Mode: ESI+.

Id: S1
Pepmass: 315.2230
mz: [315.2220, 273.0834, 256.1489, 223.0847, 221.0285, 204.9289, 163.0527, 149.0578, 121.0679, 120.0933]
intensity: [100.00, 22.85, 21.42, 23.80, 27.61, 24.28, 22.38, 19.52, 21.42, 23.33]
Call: Ion formula probably C14H32N2NaO4+. This ion alone may not settle the call. Much of the strong signal is not assigned to this ion. Eluted at 1.7 min.

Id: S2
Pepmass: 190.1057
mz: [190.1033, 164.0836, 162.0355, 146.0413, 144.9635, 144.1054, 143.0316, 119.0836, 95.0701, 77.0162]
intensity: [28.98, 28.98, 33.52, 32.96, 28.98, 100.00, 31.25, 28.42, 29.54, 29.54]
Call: Composition C8H16NO4+; not identified further. This scan alone may not settle the call. Much of the strong signal is not assigned to this ion. Eluted at 2.0 min.

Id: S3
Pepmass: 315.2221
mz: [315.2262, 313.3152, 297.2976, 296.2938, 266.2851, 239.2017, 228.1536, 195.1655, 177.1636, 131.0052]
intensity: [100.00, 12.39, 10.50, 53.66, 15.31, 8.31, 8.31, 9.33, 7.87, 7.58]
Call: Ion formula probably C14H32N2NaO4+. This ion alone may not settle the call. Eluted at 5.7 min.

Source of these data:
Sample origin: Homo sapiens
Instrument: maXis
Method: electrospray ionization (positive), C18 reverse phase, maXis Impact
Clinical group: healthy
Material: skin swab
Extract: ethanol-water (1:1)
Title: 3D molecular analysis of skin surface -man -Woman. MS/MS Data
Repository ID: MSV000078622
